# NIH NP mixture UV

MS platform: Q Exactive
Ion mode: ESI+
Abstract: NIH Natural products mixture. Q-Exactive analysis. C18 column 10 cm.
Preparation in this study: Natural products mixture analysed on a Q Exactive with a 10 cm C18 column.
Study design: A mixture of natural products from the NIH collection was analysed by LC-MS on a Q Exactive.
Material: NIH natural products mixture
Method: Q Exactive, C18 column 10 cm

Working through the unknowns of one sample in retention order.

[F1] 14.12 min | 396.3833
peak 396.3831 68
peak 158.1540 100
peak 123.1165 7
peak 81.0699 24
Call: Ion C25H50NO2+, likely [M+H]+ of C25H49NO2; structure open. Estimated probability 0.74.
Structure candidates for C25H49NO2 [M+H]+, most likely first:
- 0.22 2-hexyl-N-methyl-N-(8-oxooctyl)decanamide, CCCCCCCCC(CCCCCC)C(=O)N(C)CCCCCCCC=O
- 0.05 (2,2,6,6-tetramethylpiperidin-4-yl) hexadecanoate, CCCCCCCCCCCCCCCC(=O)OC1CC(C)(C)NC(C)(C)C1
- 0.04 N-ethyl-N-(7-oxo-6-propyltridecyl)heptanamide, CCCCCCC(=O)C(CCC)CCCCCN(CC)C(=O)CCCCCC
- 0.69 not listed
Assigned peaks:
- 396.3831: C25H50NO2+ (precursor)
- 158.1540: C9H20NO+
- 123.1165: C9H15+
- 81.0699: C6H9+

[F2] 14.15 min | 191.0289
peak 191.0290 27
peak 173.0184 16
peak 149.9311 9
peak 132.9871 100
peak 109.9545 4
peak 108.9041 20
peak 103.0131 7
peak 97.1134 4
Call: Likely inorganic or metal-containing ion. Estimated probability 0.80.

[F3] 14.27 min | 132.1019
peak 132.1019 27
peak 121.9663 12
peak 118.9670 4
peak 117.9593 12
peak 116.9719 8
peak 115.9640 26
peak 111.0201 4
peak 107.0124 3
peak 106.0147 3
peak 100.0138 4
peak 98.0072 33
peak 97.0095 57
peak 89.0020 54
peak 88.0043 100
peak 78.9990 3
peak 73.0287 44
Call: Composition C6H14NO2+; not identified further. Some main peaks are unassigned, so the spectrum may be mixed.

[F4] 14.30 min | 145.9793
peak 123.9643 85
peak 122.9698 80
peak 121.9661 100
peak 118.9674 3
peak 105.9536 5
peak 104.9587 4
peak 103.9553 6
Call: Likely inorganic or metal-containing ion. Estimated probability 0.80.

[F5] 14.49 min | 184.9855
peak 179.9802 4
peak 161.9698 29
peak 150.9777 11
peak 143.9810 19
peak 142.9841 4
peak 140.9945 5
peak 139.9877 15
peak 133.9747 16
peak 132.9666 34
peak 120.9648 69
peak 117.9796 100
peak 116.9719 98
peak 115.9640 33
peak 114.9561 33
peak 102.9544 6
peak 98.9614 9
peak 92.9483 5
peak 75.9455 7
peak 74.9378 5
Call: Likely inorganic or metal-containing ion. Estimated probability 0.80.

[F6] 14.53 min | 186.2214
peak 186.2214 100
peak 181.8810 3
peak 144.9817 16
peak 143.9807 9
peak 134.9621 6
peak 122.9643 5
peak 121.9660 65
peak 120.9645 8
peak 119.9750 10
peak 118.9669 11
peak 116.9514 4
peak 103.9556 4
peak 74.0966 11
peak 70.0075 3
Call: Ion formula probably C12H28N+.

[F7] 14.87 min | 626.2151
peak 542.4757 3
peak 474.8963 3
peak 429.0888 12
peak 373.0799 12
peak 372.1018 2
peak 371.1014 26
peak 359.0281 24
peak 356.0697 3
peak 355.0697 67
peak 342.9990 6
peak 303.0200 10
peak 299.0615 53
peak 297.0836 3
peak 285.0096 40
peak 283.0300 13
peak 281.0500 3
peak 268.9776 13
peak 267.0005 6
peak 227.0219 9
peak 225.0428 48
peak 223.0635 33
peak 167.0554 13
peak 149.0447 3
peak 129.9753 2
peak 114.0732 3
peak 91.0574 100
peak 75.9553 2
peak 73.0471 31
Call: Likely siloxane background ion. Estimated probability 0.95.

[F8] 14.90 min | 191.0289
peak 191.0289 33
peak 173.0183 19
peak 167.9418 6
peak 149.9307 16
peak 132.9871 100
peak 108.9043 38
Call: Likely inorganic or metal-containing ion. Estimated probability 0.80.

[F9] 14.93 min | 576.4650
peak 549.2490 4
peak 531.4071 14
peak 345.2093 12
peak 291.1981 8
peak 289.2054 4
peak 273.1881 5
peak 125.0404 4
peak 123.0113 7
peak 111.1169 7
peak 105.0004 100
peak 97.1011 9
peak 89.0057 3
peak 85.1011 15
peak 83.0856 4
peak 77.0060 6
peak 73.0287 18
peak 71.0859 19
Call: Ion C32H66NO5S+, likely [M+NH4]+ of C32H62O5S; structure open. Estimated probability 0.89.
Structure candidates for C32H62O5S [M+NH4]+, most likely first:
- 0.20 CCCCCCCCCCCCCCOC(=O)CCS(=O)CCC(=O)OCCCCCCCCCCCC (in silico)
- 0.80 not listed
Assigned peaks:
- 531.4071: C30H59O5S+
- 273.1881: C15H29O2S+
- 123.0113: C3H7O3S+
- 111.1169: C8H15+
- 105.0004: C3H5O2S+
- 97.1011: C7H13+
- 85.1011: C6H13+
- 83.0856: C6H11+
- 77.0060: C2H5OS+
- 73.0287: C3H5O2+
- 71.0859: C5H11+

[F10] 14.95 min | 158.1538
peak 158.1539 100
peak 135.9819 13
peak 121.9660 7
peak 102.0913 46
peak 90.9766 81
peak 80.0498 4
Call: Ion C9H20NO+, likely [M+H]+ of C9H19NO; structure open.

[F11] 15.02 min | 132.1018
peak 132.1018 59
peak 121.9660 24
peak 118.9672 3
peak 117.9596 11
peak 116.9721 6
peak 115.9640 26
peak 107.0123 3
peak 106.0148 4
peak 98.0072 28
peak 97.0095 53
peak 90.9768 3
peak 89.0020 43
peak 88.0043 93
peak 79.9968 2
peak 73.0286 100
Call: Composition C6H14NO2+; not identified further. Some main peaks are unassigned, so the spectrum may be mixed.

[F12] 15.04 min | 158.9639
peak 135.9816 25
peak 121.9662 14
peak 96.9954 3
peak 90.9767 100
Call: Likely inorganic or metal-containing ion. Estimated probability 0.80.

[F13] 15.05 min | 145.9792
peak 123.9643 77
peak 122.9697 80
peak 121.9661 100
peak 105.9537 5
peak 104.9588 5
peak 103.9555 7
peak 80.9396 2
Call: Likely inorganic or metal-containing ion. Estimated probability 0.80.

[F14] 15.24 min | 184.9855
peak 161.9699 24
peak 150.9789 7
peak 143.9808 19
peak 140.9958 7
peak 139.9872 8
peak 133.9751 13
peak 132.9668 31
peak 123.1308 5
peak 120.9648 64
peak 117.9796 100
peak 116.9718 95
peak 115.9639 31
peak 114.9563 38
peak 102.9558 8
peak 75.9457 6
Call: Likely inorganic or metal-containing ion. Estimated probability 0.80.

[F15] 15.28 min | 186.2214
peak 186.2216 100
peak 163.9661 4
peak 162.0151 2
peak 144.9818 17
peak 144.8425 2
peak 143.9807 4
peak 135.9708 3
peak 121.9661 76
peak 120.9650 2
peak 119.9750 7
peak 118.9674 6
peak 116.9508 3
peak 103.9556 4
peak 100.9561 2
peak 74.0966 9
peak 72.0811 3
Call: Ion formula probably C12H28N+.

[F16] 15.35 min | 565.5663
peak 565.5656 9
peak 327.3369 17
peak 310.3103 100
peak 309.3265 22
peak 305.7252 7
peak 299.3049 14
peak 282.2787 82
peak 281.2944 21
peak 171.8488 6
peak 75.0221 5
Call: Tentatively N-[2-(hexadecanoylamino)ethyl]octadecanamide, CCCCCCCCCCCCCCCCCC(=O)NCCNC(=O)CCCCCCCCCCCCCCC or a related isomer (C36H72N2O2, [M+H]+). Class: Fatty Acyls. Estimated probability 0.52.
Structure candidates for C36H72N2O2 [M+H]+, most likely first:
- 0.43 N-[2-(hexadecanoylamino)ethyl]octadecanamide, CCCCCCCCCCCCCCCCCC(=O)NCCNC(=O)CCCCCCCCCCCCCCC
- 0.57 not listed
Assigned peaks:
- 565.5656: C36H73N2O2+ (precursor)
- 327.3369: C20H43N2O+
- 310.3103: C20H40NO+
- 309.3265: C20H41N2+
- 299.3049: C18H39N2O+
- 282.2787: C18H36NO+
- 281.2944: C18H37N2+
